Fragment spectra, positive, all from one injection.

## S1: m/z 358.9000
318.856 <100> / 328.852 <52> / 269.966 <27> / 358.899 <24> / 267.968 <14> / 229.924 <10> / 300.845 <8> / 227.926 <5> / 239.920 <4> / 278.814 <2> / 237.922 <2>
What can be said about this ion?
Likely inorganic or metal-containing ion. Confidence 0.80. RT 326 s.

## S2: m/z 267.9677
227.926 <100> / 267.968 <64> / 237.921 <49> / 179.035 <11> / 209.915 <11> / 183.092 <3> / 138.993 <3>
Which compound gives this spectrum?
Likely inorganic or metal-containing ion. Confidence 0.80. RT 337 s.

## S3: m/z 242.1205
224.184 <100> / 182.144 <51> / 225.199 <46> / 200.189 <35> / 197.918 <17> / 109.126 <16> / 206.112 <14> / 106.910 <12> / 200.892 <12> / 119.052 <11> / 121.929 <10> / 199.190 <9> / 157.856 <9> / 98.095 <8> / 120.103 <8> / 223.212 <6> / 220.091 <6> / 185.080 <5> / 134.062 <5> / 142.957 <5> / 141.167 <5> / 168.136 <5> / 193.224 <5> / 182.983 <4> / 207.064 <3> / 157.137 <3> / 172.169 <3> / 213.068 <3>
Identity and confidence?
Tentative composition C12H20NO2S+. This scan alone may not settle the call. Some main peaks are unassigned, so the spectrum may be mixed. RT 340 s.

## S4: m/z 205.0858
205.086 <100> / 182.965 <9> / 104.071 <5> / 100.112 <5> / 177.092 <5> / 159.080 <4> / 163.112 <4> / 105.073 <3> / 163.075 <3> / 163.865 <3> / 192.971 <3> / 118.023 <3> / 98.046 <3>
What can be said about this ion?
Tentative composition C12H13O3+. This scan alone may not settle the call. RT 323 s.

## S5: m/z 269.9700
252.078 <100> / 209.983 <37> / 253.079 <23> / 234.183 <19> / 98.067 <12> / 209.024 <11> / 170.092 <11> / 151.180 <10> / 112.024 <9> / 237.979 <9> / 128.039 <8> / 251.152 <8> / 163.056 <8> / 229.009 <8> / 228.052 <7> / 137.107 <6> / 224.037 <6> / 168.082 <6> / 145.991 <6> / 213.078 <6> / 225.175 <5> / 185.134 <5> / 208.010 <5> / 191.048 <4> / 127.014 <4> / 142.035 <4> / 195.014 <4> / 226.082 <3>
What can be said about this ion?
Likely inorganic or metal-containing ion. This scan alone may not settle the call. Confidence 0.78. RT 330 s.

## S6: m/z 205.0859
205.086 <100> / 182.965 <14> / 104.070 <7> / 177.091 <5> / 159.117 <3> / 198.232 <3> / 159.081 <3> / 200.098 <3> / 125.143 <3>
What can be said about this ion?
Tentative composition C12H13O3+. This scan alone may not settle the call. RT 333 s.

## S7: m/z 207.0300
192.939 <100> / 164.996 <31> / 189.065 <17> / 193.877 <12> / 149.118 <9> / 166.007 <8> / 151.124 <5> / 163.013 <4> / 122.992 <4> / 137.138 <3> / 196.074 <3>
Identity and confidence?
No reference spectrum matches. No confident formula. RT 319 s.

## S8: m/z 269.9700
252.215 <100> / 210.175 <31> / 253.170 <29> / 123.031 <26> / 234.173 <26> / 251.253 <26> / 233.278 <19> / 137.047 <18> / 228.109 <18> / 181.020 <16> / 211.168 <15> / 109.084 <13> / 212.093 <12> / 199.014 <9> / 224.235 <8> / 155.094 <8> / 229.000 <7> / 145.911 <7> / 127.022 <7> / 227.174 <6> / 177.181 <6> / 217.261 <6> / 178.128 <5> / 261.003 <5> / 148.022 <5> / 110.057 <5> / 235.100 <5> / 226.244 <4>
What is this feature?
Likely inorganic or metal-containing ion. This scan alone may not settle the call. Confidence 0.78. RT 339 s.

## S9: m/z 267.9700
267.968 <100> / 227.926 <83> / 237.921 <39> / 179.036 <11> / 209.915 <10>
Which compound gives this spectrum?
Likely inorganic or metal-containing ion. Confidence 0.80. RT 328 s.

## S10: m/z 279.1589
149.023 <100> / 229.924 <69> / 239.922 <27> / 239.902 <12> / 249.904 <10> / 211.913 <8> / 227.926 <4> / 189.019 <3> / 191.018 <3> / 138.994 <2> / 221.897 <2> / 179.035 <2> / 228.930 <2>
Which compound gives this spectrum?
[M+H]+ of C16H22O4; a weak lead is Dibutyl phthalate, CCCCOC(=O)c1ccccc1C(=O)OCCCC or something close to it. RT 320 s.

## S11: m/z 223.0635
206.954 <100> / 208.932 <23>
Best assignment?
Likely siloxane background ion. This scan alone may not settle the call. Confidence 0.93. RT 318 s.

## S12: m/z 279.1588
149.023 <100> C8H5O3+ / 229.924 <59> / 239.922 <22> / 239.902 <10> / 249.904 <7> / 211.914 <4> / 191.018 <3> / 179.036 <3> / 189.020 <2> / 227.926 <2>
What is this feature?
[M+H]+ of C16H22O4; a weak lead is Dibutyl phthalate, CCCCOC(=O)c1ccccc1C(=O)OCCCC or something close to it. Confidence 0.62. RT 340 s.
Chance of each structure for C16H22O4 [M+H]+: Dibutyl phthalate, CCCCOC(=O)c1ccccc1C(=O)OCCCC (0.62); none of these (0.38)

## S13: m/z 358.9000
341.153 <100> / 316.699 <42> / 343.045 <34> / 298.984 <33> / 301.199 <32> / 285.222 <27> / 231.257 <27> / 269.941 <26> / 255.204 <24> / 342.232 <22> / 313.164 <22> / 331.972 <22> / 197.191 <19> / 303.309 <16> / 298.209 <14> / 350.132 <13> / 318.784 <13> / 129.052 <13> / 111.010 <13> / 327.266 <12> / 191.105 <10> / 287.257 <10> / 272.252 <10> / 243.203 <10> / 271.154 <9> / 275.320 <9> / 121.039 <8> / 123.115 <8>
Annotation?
Likely inorganic or metal-containing ion. This scan alone may not settle the call. Confidence 0.77. RT 335 s.

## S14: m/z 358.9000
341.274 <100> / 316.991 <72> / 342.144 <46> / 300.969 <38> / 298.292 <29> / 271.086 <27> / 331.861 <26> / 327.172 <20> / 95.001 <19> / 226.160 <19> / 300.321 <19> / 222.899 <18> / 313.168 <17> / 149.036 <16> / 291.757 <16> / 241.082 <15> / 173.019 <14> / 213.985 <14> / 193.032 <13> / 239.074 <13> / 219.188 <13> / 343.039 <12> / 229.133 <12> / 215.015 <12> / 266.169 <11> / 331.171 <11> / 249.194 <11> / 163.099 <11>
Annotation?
Likely inorganic or metal-containing ion. This scan alone may not settle the call. Confidence 0.77. RT 326 s.

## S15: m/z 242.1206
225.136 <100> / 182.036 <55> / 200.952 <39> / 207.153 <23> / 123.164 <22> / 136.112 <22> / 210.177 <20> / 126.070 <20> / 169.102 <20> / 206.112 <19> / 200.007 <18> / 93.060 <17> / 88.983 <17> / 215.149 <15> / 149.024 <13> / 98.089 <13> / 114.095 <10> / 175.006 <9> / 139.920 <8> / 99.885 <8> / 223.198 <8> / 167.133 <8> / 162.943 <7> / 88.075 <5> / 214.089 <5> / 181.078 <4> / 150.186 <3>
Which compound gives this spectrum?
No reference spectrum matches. No confident formula. Low-mass fragments fit 136.112 C9H14N+, 88.075 C4H10NO+. RT 331 s.

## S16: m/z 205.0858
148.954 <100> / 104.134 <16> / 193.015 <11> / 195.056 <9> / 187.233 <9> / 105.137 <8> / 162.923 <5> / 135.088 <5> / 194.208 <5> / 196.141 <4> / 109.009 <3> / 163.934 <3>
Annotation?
Tentative composition C12H13O3+. This scan alone may not settle the call. Some main peaks are unassigned, so the spectrum may be mixed. RT 316 s.

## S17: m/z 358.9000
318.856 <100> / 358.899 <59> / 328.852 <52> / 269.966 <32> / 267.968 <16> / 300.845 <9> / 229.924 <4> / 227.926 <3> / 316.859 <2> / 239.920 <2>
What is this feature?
Likely inorganic or metal-containing ion. Confidence 0.80. RT 334 s.

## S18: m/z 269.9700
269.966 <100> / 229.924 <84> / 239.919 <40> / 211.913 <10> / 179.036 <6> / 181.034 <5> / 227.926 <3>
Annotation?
Likely inorganic or metal-containing ion. Confidence 0.80. RT 329 s.

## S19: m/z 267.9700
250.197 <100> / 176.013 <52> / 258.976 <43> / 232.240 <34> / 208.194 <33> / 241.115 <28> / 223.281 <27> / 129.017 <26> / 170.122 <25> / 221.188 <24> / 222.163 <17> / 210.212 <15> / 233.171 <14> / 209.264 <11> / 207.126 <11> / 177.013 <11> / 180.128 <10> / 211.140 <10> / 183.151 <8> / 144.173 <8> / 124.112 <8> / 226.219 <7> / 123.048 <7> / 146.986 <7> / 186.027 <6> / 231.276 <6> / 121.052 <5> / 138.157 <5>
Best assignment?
Likely inorganic or metal-containing ion. This scan alone may not settle the call. Confidence 0.78. RT 329 s.

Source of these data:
Acquired on: LTQ Velos ETD
Study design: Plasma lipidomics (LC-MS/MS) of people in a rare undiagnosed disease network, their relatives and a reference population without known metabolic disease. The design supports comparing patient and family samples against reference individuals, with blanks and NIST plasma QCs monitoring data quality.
Method: LC-MS/MS lipidomics positive mode
Run type: blank
Project: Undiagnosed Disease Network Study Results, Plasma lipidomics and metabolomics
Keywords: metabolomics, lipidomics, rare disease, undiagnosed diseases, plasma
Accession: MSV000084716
